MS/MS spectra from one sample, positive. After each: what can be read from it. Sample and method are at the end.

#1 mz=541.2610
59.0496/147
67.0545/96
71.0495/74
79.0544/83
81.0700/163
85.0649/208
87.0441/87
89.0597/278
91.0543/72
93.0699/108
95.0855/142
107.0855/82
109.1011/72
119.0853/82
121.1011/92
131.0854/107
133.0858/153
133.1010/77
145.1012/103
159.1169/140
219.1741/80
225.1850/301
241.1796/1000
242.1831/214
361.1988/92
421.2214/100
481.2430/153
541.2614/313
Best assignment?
Best ion formula, uncertain: C27H41O11+. This scan alone may not settle the call. Retention time: 300 s.
Annotated peaks: m/z 59.0496 C3H7O+; m/z 67.0545 C5H7+; m/z 71.0495 C4H7O+; m/z 79.0544 C6H7+; m/z 81.0700 C6H9+; m/z 85.0649 C5H9O+; m/z 87.0441 C4H7O2+; m/z 89.0597 C4H9O2+; m/z 91.0543 C7H7+; m/z 93.0699 C7H9+; m/z 95.0855 C7H11+; m/z 107.0855 C8H11+; m/z 109.1011 C8H13+; m/z 119.0853 C9H11+; m/z 121.1011 C9H13+; m/z 131.0854 C10H11+; m/z 145.1012 C11H13+; m/z 159.1169 C12H15+; m/z 219.1741 C15H23O+; m/z 225.1850 C14H25O2+; m/z 241.1796 C14H25O3+; m/z 421.2214 C23H33O7+ (C4H8O4 lost); m/z 481.2430 C25H37O9+ (C2H4O2 lost); m/z 541.2614 C27H41O11+ precursor

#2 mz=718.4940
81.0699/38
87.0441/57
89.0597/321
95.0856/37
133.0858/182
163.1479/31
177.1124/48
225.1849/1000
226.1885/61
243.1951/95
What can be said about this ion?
Best ion formula, uncertain: C34H72NO14+. Retention time: 300 s.
Annotated peaks: m/z 87.0441 C4H7O2+; m/z 89.0597 C4H9O2+; m/z 177.1124 C8H17O4+; m/z 225.1849 C14H25O2+; m/z 243.1951 C14H27O3+

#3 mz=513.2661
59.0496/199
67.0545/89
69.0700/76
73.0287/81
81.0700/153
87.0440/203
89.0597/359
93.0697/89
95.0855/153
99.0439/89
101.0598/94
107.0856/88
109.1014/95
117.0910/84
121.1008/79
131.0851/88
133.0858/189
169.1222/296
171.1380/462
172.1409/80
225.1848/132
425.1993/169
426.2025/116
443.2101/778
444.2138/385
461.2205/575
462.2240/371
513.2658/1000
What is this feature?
By mass alone: 171.1380 C10H19O2+, 169.1222 C10H17O2+, 131.0851 C10H11+, 121.1008 C9H13+, 117.0910 C6H13O2+, 109.1014 C8H13+, 107.0856 C8H11+, 101.0598 C5H9O2+, 99.0439 C5H7O2+, 95.0855 C7H11+, 93.0697 C7H9+, 89.0597 C4H9O2+, 87.0440 C4H7O2+, 81.0700 C6H9+, 73.0287 C3H5O2+, 69.0700 C5H9+, 67.0545 C5H7+, 59.0496 C3H7O+. Retention time: 303 s.

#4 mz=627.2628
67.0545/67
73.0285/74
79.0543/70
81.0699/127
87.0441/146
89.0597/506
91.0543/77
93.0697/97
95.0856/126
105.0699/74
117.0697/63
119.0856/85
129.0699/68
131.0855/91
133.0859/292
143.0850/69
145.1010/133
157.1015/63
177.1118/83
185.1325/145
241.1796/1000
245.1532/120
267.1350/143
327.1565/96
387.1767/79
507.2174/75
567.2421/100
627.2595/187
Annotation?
By mass alone: 157.1015 C12H13+, 145.1010 C11H13+, 143.0850 C11H11+, 131.0855 C10H11+, 129.0699 C10H9+, 119.0856 C9H11+, 117.0697 C9H9+, 105.0699 C8H9+, 95.0856 C7H11+, 93.0697 C7H9+, 91.0543 C7H7+, 89.0597 C4H9O2+, 87.0441 C4H7O2+, 81.0699 C6H9+, 79.0543 C6H7+, 73.0285 C3H5O2+, 67.0545 C5H7+. Retention time: 300 s.

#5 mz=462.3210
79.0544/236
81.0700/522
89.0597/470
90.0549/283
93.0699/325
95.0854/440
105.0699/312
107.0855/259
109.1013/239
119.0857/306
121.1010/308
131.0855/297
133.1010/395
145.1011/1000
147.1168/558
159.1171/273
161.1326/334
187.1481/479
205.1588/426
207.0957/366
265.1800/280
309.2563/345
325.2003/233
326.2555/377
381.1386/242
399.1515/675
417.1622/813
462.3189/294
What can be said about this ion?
Ion C27H44NO5+, likely [M+H]+ of C27H43NO5; structure open. Retention time: 298 s.
Annotated peaks: m/z 79.0544 C6H7+; m/z 81.0700 C6H9+; m/z 90.0549 C3H8NO2+; m/z 93.0699 C7H9+; m/z 95.0854 C7H11+; m/z 105.0699 C8H9+; m/z 107.0855 C8H11+; m/z 109.1013 C8H13+; m/z 119.0857 C9H11+; m/z 121.1010 C9H13+; m/z 131.0855 C10H11+; m/z 145.1011 C11H13+; m/z 147.1168 C11H15+; m/z 159.1171 C12H15+; m/z 161.1326 C12H17+; m/z 187.1481 C14H19+; m/z 205.1588 C14H21O+; m/z 265.1800 C16H25O3+ (C11H19NO2 lost); m/z 309.2563 C23H33+ (C4H11NO5 lost); m/z 325.2003 C18H29O5+ (C9H15N lost); m/z 462.3189 C27H44NO5+ precursor

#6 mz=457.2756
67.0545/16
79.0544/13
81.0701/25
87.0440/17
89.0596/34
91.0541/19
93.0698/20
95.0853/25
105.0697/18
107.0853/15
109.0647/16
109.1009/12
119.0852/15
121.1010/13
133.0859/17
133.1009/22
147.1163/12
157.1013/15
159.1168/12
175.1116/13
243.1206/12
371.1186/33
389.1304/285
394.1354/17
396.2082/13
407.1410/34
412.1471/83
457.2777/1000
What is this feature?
By mass alone: 157.1013 C12H13+, 119.0852 C9H11+, 109.0647 C7H9O+, 107.0853 C8H11+, 105.0697 C8H9+, 95.0853 C7H11+, 93.0698 C7H9+, 91.0541 C7H7+, 89.0596 C4H9O2+, 87.0440 C4H7O2+, 81.0701 C6H9+, 67.0545 C5H7+. Retention time: 298 s.

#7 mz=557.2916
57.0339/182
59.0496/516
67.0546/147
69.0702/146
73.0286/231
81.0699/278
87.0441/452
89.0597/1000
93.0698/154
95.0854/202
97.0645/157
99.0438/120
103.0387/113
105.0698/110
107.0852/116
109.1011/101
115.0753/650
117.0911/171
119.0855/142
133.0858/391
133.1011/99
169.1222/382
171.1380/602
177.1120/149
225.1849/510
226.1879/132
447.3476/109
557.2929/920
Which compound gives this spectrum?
By mass alone: 171.1380 C10H19O2+, 169.1222 C10H17O2+, 119.0855 C9H11+, 117.0911 C6H13O2+, 115.0753 C6H11O2+, 109.1011 C8H13+, 107.0852 C8H11+, 105.0698 C8H9+, 103.0387 C4H7O3+, 95.0854 C7H11+, 93.0698 C7H9+, 89.0597 C4H9O2+, 87.0441 C4H7O2+, 81.0699 C6H9+, 73.0286 C3H5O2+, 69.0702 C5H9+, 67.0546 C5H7+, 59.0496 C3H7O+, 57.0339 C3H5O+. Ranked ion formulas (unconfirmed): C23H45N2O13+ (97% of fragment height). Retention time: 303 s.

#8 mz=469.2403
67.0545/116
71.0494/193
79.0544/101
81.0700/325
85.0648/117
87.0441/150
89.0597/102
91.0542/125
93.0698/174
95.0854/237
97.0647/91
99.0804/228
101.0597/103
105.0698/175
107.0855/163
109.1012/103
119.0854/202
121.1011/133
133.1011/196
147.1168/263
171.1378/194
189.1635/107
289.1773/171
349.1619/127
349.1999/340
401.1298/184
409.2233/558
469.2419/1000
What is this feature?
Best ion formula, uncertain: C22H38NaO9+. This ion alone may not settle the call. Retention time: 298 s.
Annotated peaks: m/z 67.0545 C5H7+; m/z 71.0494 C4H7O+; m/z 79.0544 C6H7+; m/z 81.0700 C6H9+; m/z 85.0648 C5H9O+; m/z 87.0441 C4H7O2+; m/z 89.0597 C4H9O2+; m/z 91.0542 C7H7+; m/z 93.0698 C7H9+; m/z 95.0854 C7H11+; m/z 97.0647 C6H9O+; m/z 99.0804 C6H11O+; m/z 101.0597 C5H9O2+; m/z 105.0698 C8H9+; m/z 107.0855 C8H11+; m/z 109.1012 C8H13+; m/z 119.0854 C9H11+; m/z 121.1011 C9H13+; m/z 147.1168 C11H15+; m/z 171.1378 C10H19O2+; m/z 189.1635 C14H21+; m/z 289.1773 C16H26NaO3+ (C6H12O6 lost); m/z 349.1619 C17H26NaO6+ (C5H12O3 lost); m/z 409.2233 C22H33O7+ (H5NaO2 lost); m/z 469.2419 C22H38NaO9+ precursor

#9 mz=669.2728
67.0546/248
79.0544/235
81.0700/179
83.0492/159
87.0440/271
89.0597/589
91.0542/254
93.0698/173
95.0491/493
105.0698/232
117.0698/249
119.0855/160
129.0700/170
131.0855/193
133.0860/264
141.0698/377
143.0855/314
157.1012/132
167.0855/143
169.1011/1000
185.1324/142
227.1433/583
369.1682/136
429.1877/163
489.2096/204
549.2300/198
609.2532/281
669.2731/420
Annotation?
Best ion formula, uncertain: C30H46NaO15+. This ion alone may not settle the call. Retention time: 297 s.
Annotated peaks: m/z 67.0546 C5H7+; m/z 79.0544 C6H7+; m/z 81.0700 C6H9+; m/z 83.0492 C5H7O+; m/z 87.0440 C4H7O2+; m/z 89.0597 C4H9O2+; m/z 91.0542 C7H7+; m/z 93.0698 C7H9+; m/z 95.0491 C6H7O+; m/z 105.0698 C8H9+; m/z 117.0698 C9H9+; m/z 119.0855 C9H11+; m/z 129.0700 C10H9+; m/z 131.0855 C10H11+; m/z 141.0698 C11H9+; m/z 143.0855 C11H11+; m/z 157.1012 C12H13+; m/z 167.0855 C13H11+; m/z 169.1011 C13H13+; m/z 185.1324 C14H17+; m/z 227.1433 C16H19O+; m/z 369.1682 C20H26NaO5+; m/z 429.1877 C22H30NaO7+; m/z 489.2096 C24H34NaO9+ (C6H12O6 lost); m/z 549.2300 C26H38NaO11+ (C4H8O4 lost); m/z 669.2731 C30H46NaO15+ precursor

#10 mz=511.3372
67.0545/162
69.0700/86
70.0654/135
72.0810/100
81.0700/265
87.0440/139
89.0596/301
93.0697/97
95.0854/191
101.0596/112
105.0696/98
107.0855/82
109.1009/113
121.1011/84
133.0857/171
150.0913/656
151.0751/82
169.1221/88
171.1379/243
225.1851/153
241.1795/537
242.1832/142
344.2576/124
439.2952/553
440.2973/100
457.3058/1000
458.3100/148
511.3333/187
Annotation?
Best ion formula, uncertain: C27H47N2O7+. Retention time: 299 s.
Annotated peaks: m/z 67.0545 C5H7+; m/z 69.0700 C5H9+; m/z 70.0654 C4H8N+; m/z 72.0810 C4H10N+; m/z 81.0700 C6H9+; m/z 87.0440 C4H7O2+; m/z 93.0697 C7H9+; m/z 95.0854 C7H11+; m/z 101.0596 C5H9O2+; m/z 105.0696 C8H9+; m/z 107.0855 C8H11+; m/z 109.1009 C8H13+; m/z 121.1011 C9H13+; m/z 150.0913 C9H12NO+; m/z 151.0751 C9H11O2+; m/z 169.1221 C10H17O2+; m/z 171.1379 C10H19O2+; m/z 225.1851 C14H25O2+; m/z 241.1795 C14H25O3+; m/z 344.2576 C22H34NO2+ (C5H13NO5 lost); m/z 439.2952 C27H39N2O3+ (H8O4 lost); m/z 457.3058 C27H41N2O4+ (3 H2O lost); m/z 511.3333 C27H47N2O7+ precursor

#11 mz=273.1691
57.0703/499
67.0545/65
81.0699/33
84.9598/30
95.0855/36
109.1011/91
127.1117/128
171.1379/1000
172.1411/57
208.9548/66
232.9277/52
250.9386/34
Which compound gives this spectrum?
Best ion formula, uncertain: C14H25O5+. This ion alone may not settle the call. Retention time: 303 s.
Annotated peaks: m/z 57.0703 C4H9+; m/z 67.0545 C5H7+; m/z 109.1011 C8H13+ (C6H12O5 lost); m/z 127.1117 C8H15O+ (C6H10O4 lost); m/z 171.1379 C10H19O2+ (C4H6O3 lost)

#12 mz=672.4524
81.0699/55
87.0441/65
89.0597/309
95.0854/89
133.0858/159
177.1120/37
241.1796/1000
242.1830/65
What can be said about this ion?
Ion C32H66NO13+, likely [M+NH4]+ of C32H62O13; structure open. Retention time: 304 s.
Annotated peaks: m/z 81.0699 C6H9+; m/z 87.0441 C4H7O2+; m/z 89.0597 C4H9O2+; m/z 95.0854 C7H11+; m/z 241.1796 C14H25O3+

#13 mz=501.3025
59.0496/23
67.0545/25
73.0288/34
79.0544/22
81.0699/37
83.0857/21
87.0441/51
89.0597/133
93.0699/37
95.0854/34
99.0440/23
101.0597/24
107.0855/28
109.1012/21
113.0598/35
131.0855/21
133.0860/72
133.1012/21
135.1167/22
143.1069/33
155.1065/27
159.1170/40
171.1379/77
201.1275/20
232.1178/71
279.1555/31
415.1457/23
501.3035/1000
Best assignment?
By mass alone: 171.1379 C10H19O2+, 159.1170 C12H15+, 155.1065 C9H15O2+, 143.1069 C8H15O2+, 135.1167 C10H15+, 131.0855 C10H11+, 113.0598 C6H9O2+, 109.1012 C8H13+, 107.0855 C8H11+, 101.0597 C5H9O2+, 99.0440 C5H7O2+, 95.0854 C7H11+, 93.0699 C7H9+, 89.0597 C4H9O2+, 87.0441 C4H7O2+, 83.0857 C6H11+, 81.0699 C6H9+, 79.0544 C6H7+, 73.0288 C3H5O2+, 67.0545 C5H7+, 59.0496 C3H7O+. Ranked ion formulas (unconfirmed): C24H46NaO9+ (90% of fragment height). Retention time: 297 s.

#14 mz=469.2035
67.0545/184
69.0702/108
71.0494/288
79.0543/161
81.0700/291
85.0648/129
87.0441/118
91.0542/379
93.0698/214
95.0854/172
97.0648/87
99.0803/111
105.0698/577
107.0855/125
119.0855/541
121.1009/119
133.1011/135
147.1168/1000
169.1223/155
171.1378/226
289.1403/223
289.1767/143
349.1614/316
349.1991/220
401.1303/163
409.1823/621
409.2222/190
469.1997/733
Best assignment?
Losses from the precursor: C2H4O2 to 409.1823, C6H12O6 to 289.1403. By mass alone: 171.1378 C10H19O2+, 169.1223 C10H17O2+, 147.1168 C11H15+, 121.1009 C9H13+, 119.0855 C9H11+, 107.0855 C8H11+, 105.0698 C8H9+, 99.0803 C6H11O+, 97.0648 C6H9O+, 95.0854 C7H11+, 93.0698 C7H9+, 91.0542 C7H7+, 87.0441 C4H7O2+, 85.0648 C5H9O+, 81.0700 C6H9+, 79.0543 C6H7+, 71.0494 C4H7O+, 69.0702 C5H9+, 67.0545 C5H7+. Ranked ion formulas (unconfirmed): C21H34NaO10+ (92% of fragment height); C18H33N2O12+ (91% of fragment height). Retention time: 300 s.

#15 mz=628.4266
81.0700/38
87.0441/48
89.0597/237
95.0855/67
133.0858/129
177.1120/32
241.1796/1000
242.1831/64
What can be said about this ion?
Ion C30H62NO12+, likely [M+NH4]+ of C30H58O12; structure open. Retention time: 302 s.
Annotated peaks: m/z 87.0441 C4H7O2+; m/z 89.0597 C4H9O2+; m/z 95.0855 C7H11+; m/z 241.1796 C14H25O3+

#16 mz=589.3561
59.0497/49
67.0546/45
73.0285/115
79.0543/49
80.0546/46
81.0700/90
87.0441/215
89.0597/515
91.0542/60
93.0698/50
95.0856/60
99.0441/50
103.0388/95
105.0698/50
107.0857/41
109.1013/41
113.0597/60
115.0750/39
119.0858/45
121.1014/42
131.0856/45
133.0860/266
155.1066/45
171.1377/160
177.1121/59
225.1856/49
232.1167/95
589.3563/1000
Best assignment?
By mass alone: 155.1066 C9H15O2+, 131.0856 C10H11+, 121.1014 C9H13+, 119.0858 C9H11+, 113.0597 C6H9O2+, 109.1013 C8H13+, 107.0857 C8H11+, 105.0698 C8H9+, 103.0388 C4H7O3+, 99.0441 C5H7O2+, 95.0856 C7H11+, 93.0698 C7H9+, 91.0542 C7H7+, 89.0597 C4H9O2+, 87.0441 C4H7O2+, 81.0700 C6H9+, 79.0543 C6H7+, 73.0285 C3H5O2+, 67.0546 C5H7+, 59.0497 C3H7O+. Ranked ion formulas (unconfirmed): C30H53O11+ (91% of fragment height). Retention time: 301 s.

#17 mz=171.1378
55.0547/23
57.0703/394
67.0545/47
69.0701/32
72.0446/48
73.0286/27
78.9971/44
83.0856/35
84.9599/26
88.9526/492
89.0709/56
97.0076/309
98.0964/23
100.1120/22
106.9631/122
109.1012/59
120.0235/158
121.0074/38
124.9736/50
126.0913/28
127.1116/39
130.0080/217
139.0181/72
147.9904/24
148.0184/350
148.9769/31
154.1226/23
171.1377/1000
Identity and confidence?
The ion is C10H19O2+. Some main peaks are unassigned, so the spectrum may be mixed. Retention time: 297 s.

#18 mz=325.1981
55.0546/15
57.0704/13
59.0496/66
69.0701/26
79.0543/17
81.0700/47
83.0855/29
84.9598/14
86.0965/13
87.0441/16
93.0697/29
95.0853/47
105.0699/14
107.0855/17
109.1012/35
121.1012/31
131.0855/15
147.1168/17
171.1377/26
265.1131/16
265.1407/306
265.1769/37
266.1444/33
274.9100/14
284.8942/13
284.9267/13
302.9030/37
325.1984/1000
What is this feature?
Ion C16H30NaO5+, likely [M+Na]+ of C16H30O5; structure open. Retention time: 298 s.
Annotated peaks: m/z 55.0546 C4H7+; m/z 57.0704 C4H9+; m/z 59.0496 C3H7O+; m/z 69.0701 C5H9+; m/z 79.0543 C6H7+; m/z 81.0700 C6H9+; m/z 83.0855 C6H11+; m/z 87.0441 C4H7O2+; m/z 93.0697 C7H9+; m/z 95.0853 C7H11+; m/z 105.0699 C8H9+; m/z 107.0855 C8H11+; m/z 109.1012 C8H13+; m/z 121.1012 C9H13+; m/z 131.0855 C10H11+ (C6H19NaO5 lost); m/z 147.1168 C11H15+ (C5H15NaO5 lost); m/z 171.1377 C10H19O2+ (C6H11NaO3 lost); m/z 265.1407 C13H22NaO4+ (C3H8O lost); m/z 265.1769 C14H26NaO3+ (C2H4O2 lost); m/z 325.1984 C16H30NaO5+ precursor

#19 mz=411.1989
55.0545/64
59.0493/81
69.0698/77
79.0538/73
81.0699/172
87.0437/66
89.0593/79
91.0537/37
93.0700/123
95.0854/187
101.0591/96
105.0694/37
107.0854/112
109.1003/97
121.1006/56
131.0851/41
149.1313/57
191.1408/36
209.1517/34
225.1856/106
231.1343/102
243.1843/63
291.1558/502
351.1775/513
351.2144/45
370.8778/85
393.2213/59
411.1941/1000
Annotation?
Losses from the precursor: C2H4O2 to 351.1775. By mass alone: 131.0851 C10H11+, 121.1006 C9H13+, 107.0854 C8H11+, 105.0694 C8H9+, 95.0854 C7H11+, 93.0700 C7H9+, 91.0537 C7H7+, 89.0593 C4H9O2+, 87.0437 C4H7O2+, 81.0699 C6H9+, 79.0538 C6H7+, 69.0698 C5H9+, 59.0493 C3H7O+, 55.0545 C4H7+. Ranked ion formulas (unconfirmed): C19H32NaO8+ (81% of fragment height). Retention time: 299 s.

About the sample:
Sample origin: Homo sapiens
Acquired on: Q Exactive
Study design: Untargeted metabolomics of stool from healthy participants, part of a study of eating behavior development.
Material: stool
Clinical group: healthy
Extract: ethanol-water (9:1)
Method: C18 RP-UHPLC, Q Exactive, positive mode
Data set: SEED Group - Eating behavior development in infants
